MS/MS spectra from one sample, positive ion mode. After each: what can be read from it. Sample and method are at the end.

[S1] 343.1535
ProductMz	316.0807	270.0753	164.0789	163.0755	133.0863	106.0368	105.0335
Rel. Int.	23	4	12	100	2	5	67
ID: [M+H]+ of C20H22O5; best candidate, uncertain: Di(propylene glycol) dibenzoate, CC(COCC(C)OC(=O)c1ccccc1)OC(=O)c1ccccc1. Class: Benzene and substituted derivatives. (p = 0.60). tR 2.5 min.
Ranked candidates for C20H22O5 [M+H]+: Di(propylene glycol) dibenzoate, CC(COCC(C)OC(=O)c1ccccc1)OC(=O)c1ccccc1, p=60%; 2-(2-benzoyloxypropoxy)propyl benzoate, CC(COC(=O)c1ccccc1)OCC(C)OC(=O)c1ccccc1, p=11%; 3-(3-benzoyloxypropoxy)propyl benzoate, O=C(OCCCOCCCOC(=O)c1ccccc1)c1ccccc1, p=10%; 2-(1-benzoyloxypropan-2-yloxy)propyl benzoate, CC(COC(=O)c1ccccc1)OC(C)COC(=O)c1ccccc1, p=9%; none of these, p=10%
Annotated peaks: 105.0335: C7H5O+; 163.0755: C10H11O2+

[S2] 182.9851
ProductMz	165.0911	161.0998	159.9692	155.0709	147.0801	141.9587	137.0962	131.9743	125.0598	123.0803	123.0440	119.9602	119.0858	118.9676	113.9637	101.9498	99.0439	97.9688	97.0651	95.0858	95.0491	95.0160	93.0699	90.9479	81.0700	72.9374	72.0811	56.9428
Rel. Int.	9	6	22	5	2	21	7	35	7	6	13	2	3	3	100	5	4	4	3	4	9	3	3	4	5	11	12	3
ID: Reads as iron adduct ion (FeC5H7N2O2+). This scan alone may not settle the call. (p = 0.92). tR 2.5 min.

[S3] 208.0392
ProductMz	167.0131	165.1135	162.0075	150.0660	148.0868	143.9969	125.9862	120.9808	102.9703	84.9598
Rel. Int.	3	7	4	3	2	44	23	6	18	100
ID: Reads as calcium adduct ion (CaC7H10N3O2+). (p = 0.80). tR 2.5 min.

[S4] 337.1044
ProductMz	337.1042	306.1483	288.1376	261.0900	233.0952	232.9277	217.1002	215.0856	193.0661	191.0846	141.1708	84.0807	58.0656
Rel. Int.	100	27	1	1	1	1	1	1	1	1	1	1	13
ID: Tentative composition C18H18NaO5+. This scan alone may not settle the call. tR 2.5 min.

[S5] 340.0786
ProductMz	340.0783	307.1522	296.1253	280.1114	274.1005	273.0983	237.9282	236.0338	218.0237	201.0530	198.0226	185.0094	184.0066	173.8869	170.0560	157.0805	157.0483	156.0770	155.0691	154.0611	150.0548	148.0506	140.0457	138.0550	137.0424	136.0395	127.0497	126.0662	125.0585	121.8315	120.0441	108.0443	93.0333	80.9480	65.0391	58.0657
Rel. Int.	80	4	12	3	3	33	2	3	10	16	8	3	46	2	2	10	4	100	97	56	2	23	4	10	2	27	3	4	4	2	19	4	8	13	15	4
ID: Tentative composition C13H15N4O5S+. The selected precursor is its M+1 isotope peak. (p = 0.58). tR 2.5 min.

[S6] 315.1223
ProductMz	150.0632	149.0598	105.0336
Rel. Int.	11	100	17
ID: Likely Diethylene glycol dibenzoate, O=C(OCCOCCOC(=O)c1ccccc1)c1ccccc1 (C18H18O5, [M+H]+). (p = 0.84). tR 2.5 min.
Ranked candidates for C18H18O5 [M+H]+: Diethylene glycol dibenzoate, O=C(OCCOCCOC(=O)c1ccccc1)c1ccccc1, p=84%; none of these, p=16%
Annotated peaks: 105.0336: C7H5O+ benzoyl; 149.0598: C9H9O2+ (*CCOC(=O)c1ccccc1)

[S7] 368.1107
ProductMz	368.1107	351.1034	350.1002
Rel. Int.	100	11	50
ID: Tentative composition C18H19NNaO6+. (p = 0.69). tR 2.5 min.
Annotated peaks: 350.1002: C18H17NNaO5+ loss of H2O; 368.1107: precursor

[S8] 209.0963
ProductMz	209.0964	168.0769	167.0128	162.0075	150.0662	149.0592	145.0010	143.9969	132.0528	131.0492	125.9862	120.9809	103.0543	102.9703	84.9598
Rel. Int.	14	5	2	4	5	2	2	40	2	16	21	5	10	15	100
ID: Reads as calcium adduct ion (CaC9H17N2O+). (p = 0.62). tR 2.6 min.

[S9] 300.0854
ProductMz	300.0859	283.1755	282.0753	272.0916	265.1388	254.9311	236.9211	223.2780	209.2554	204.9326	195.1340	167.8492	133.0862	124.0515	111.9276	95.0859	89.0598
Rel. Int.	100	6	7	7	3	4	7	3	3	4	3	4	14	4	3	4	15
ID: Tentative composition C16H14NO5+. This spectrum alone may not be enough to confirm it. tR 2.6 min.

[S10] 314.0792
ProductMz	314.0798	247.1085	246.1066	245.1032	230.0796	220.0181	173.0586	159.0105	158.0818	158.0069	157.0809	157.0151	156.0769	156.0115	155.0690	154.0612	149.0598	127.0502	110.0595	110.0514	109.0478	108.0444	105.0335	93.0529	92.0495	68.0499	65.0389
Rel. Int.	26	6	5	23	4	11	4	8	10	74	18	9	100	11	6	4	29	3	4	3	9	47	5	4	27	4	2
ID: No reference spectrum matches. No confident formula. Fragments with one fitting formula: 158.0818 C7H12NO3+, 92.0495 C6H6N+. tR 2.6 min.

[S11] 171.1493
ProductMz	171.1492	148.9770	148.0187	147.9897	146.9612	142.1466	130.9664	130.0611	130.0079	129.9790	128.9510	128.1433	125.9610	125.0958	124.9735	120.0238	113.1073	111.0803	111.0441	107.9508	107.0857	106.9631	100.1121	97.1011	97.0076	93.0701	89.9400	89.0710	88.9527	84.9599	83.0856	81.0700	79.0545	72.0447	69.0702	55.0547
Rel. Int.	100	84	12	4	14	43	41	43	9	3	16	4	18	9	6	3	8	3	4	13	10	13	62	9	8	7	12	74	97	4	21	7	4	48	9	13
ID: Likely formula C9H18N2O ([M+H]+, ion C9H19N2O+). tR 2.6 min.

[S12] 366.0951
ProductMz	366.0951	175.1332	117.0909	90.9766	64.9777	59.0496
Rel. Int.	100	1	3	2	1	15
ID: Likely formula C18H17NO6 ([M+Na]+, ion C18H17NNaO6+). Another ion of the same compound would help confirm this. (p = 0.72). tR 2.7 min.
Annotated peaks: 59.0496: C3H7O+; 366.0951: precursor

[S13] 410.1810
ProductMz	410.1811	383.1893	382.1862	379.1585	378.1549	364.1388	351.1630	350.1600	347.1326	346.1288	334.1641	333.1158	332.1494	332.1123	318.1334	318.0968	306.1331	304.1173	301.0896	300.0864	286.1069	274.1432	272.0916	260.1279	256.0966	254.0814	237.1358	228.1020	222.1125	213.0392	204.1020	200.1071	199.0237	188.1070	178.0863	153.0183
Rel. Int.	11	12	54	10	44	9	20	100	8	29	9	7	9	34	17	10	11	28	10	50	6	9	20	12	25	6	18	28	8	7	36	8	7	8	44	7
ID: Likely formula C20H27NO8 ([M+H]+, ion C20H28NO8+). (p = 0.85). tR 2.7 min.
Annotated peaks: 153.0183: C7H5O4+; 178.0863: C10H12NO2+; 188.1070: C12H14NO+; 199.0237: C8H7O6+; 200.1071: C13H14NO+; 204.1020: C12H14NO2+; 213.0392: C9H9O6+; 222.1125: C12H16NO3+; 228.1020: C14H14NO2+; 237.1358: C13H19NO3+•; 260.1279: C15H18NO3+; 274.1432: C16H20NO3+; 300.0864: C13H16O8+•; 304.1173: C16H18NO5+; 306.1331: C16H20NO5+; 318.1334: C17H20NO5+ loss of C3H8O3; 332.1123: C17H18NO6+ loss of C3H10O2; 332.1494: C18H22NO5+ loss of C2H6O3; 334.1641: C18H24NO5+ loss of C2H4O3; 346.1288: C18H20NO6+ loss of C2H8O2; 350.1600: C18H24NO6+ loss of C2H4O2; 364.1388: C18H22NO7+ loss of C2H6O; 378.1549: C19H24NO7+ loss of CH4O; 382.1862: C19H28NO7+ loss of CO; 410.1811: precursor

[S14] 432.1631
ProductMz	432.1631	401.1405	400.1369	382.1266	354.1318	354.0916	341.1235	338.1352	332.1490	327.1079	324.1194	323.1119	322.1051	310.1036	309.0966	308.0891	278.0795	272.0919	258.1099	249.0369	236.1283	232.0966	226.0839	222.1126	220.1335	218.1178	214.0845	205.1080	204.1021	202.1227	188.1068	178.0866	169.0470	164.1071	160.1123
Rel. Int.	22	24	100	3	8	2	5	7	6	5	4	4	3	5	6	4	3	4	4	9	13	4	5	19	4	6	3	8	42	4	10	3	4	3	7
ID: Likely formula C20H27NO8 ([M+Na]+, ion C20H27NNaO8+). Another ion of the same compound would help confirm this. (p = 0.79). tR 2.7 min.
Annotated peaks: 160.1123: C11H14N+; 169.0470: C6H10NaO4+; 188.1068: C12H14NO+; 204.1021: C12H14NO2+; 218.1178: C13H16NO2+; 220.1335: C13H18NO2+; 222.1126: C12H16NO3+; 226.0839: C12H13NNaO2+; 232.0966: C13H14NO3+; 236.1283: C13H18NO3+; 249.0369: C10H10NaO6+; 258.1099: C13H17NNaO3+; 310.1036: C16H17NNaO4+; 327.1079: C15H19O8+; 338.1352: C18H21NNaO4+ loss of C2H6O4; 400.1369: C19H23NNaO7+ loss of CH4O; 432.1631: precursor

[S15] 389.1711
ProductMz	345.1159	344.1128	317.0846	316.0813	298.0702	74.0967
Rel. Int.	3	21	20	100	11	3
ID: Tentative composition C20H25N2O6+. (p = 0.55). tR 2.7 min.
Annotated peaks: 316.0813: C16H14NO6+ loss of C4H11N; 344.1128: C18H18NO6+ loss of C2H7N

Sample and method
Species: Homo sapiens
Instrument: Q Exactive
Study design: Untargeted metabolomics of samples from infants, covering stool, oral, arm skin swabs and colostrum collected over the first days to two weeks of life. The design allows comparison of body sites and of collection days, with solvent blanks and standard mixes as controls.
This injection: method: C18 reverse phase, positive ESI, Q Exactive; extract: ethanol-water (9:1)
MassIVE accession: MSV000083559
